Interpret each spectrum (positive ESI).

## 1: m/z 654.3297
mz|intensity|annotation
119.002|4|
141.920|4|
260.026|3|
337.022|5|
346.756|4|
367.029|4|
393.086|5|C15H23O8P2+
525.175|26|
581.242|100|C29H43O8P2+
637.302|35|
654.325|6|C33H54NO8P2+ (precursor)
Result: Best ion formula, uncertain: C33H54NO8P2+. Retention time: 8.0 min.
Ranked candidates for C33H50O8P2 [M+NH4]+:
  33% CC(C)(C)c1ccc(OP2(=O)OCC3(CO2)COP(=O)(Oc2ccc(C(C)(C)C)cc2C(C)(C)C)OC3)c(C(C)(C)C)c1
  67% not listed

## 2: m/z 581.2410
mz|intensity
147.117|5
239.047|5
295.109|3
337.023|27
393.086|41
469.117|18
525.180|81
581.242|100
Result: Losses from the precursor: C4H8 to 525.180. Fragments with one fitting formula: 147.117 C11H15+. Formula candidates: C29H43O8P2+ (100% of fragment height). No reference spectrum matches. Retention time: 8.1 min.

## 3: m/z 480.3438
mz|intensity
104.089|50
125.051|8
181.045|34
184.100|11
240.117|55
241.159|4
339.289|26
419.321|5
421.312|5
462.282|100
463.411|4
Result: Best ion formula, uncertain: C24H51NO6P+. A better scan would help confirm this. Retention time: 8.2 min.

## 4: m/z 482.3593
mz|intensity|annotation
104.107|100|C5H14NO+
125.000|3|
184.073|20|C5H15NO4P+
482.360|57|C24H53NO6P+ (precursor)
Result: Probably LPC O-16:0, C24H52NO6P, as [M+H]+. Retention time: 8.3 min.

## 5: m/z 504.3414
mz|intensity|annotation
104.107|28|C5H14NO+
445.269|100|C21H43NaO6P+
504.343|16|C24H52NNaO6P+ (precursor)
Result: Tentatively the lipid LPC O-16:0 (C24H52NO6P, [M+Na]+). Retention time: 8.3 min.

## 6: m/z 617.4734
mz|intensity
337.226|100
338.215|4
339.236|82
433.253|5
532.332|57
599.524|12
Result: Best ion formula, uncertain: C36H66NaO6+. This ion alone may not settle the call. Retention time: 8.4 min.

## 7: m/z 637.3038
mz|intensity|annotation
337.023|7|C11H15O8P2+
393.086|17|C15H23O8P2+
469.117|5|C21H27O8P2+
525.180|39|C25H35O8P2+
581.242|100|C29H43O8P2+
637.305|17|C33H51O8P2+ (precursor)
Result: Tentatively CC(C)(C)c1ccc(OP2(=O)OCC3(CO2)COP(=O)(Oc2ccc(C(C)(C)C)cc2C(C)(C)C)OC3)c(C(C)(C)C)c1 (C33H50O8P2, [M+H]+). A better scan would help confirm this. Retention time: 8.5 min.
Ranked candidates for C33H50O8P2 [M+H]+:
  60% CC(C)(C)c1ccc(OP2(=O)OCC3(CO2)COP(=O)(Oc2ccc(C(C)(C)C)cc2C(C)(C)C)OC3)c(C(C)(C)C)c1
  40% not listed

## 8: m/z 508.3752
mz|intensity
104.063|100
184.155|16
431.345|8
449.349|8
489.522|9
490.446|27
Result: Best ion formula, uncertain: C26H55NO6P+. Retention time: 8.5 min.

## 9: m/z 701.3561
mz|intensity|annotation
189.031|15|C7H10O4P+
241.062|21|C11H14O4P+
245.094|38|C11H18O4P+
401.208|100|C20H34O6P+
Result: Best ion formula, uncertain: C35H59O10P2+. Retention time: 8.6 min.

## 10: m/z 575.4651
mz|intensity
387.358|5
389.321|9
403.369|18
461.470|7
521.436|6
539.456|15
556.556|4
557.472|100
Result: The ion is C36H63O5+. A better scan would help confirm this. Much of the strong signal is not assigned to this ion. Retention time: 8.6 min.

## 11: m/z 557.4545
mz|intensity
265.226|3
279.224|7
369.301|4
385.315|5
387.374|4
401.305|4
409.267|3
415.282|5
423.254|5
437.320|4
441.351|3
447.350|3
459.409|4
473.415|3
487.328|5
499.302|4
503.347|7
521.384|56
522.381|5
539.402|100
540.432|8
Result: Best ion formula, uncertain: C36H61O4+. A better scan would help confirm this. Retention time: 8.7 min.

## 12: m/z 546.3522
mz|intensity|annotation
146.982|100|C2H5NaO4P+
341.305|70|C21H41O3+
363.287|3|
487.279|95|C23H45NaO7P+
546.354|20|C26H54NNaO7P+ (precursor)
Result: Probably LPC 18:0, C26H54NO7P, as [M+Na]+. Retention time: 8.8 min.

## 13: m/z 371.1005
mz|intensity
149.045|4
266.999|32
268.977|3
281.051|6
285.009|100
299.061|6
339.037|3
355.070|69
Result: Likely siloxane background ion. A better scan would help confirm this. Retention time: 8.8 min.

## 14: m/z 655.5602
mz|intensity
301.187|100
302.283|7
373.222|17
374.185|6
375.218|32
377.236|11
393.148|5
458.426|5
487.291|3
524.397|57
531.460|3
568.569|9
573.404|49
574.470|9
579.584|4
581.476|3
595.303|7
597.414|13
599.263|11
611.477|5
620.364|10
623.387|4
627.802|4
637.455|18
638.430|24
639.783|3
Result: Best ion formula, uncertain: C38H75N2O6+. A better scan would help confirm this. Retention time: 8.8 min.

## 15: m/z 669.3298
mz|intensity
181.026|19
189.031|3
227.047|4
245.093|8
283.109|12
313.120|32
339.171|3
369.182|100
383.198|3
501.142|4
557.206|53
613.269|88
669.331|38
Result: Losses from the precursor: C4H8 to 613.269. Formula candidates: C41H46N2NaO5+ (100% of fragment height). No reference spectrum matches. Retention time: 8.9 min.

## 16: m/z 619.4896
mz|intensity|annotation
337.235|4|C18H34NaO4+
339.250|63|C18H36NaO4+
619.491|100|C36H68NaO6+ (precursor)
Result: Best ion formula, uncertain: C36H68NaO6+. A better scan would help confirm this. Retention time: 9.0 min.

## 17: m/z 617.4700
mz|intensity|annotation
319.224|1|C18H32NaO3+
335.220|1|
337.235|13|C18H34NaO4+
339.250|10|C18H36NaO4+
599.435|1|
617.475|100|C36H66NaO6+ (precursor)
Result: Best ion formula, uncertain: C36H66NaO6+. Retention time: 9.1 min.

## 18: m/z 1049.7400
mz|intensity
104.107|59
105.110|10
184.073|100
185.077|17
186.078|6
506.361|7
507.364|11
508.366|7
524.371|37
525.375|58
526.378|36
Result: The ion is C52H109N2O14P2+. What was isolated is the M+2 isotope of that ion. Retention time: 9.2 min.

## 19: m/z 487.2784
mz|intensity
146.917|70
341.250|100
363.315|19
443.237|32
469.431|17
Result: Best ion formula, uncertain: C23H45NaO7P+. A better scan would help confirm this. Retention time: 9.2 min.

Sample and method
Species: Homo sapiens
Acquired on: LTQ Velos ETD
Clinical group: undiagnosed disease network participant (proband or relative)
Method: LC-MS/MS lipidomics, positive mode
Material: blood plasma
Dataset: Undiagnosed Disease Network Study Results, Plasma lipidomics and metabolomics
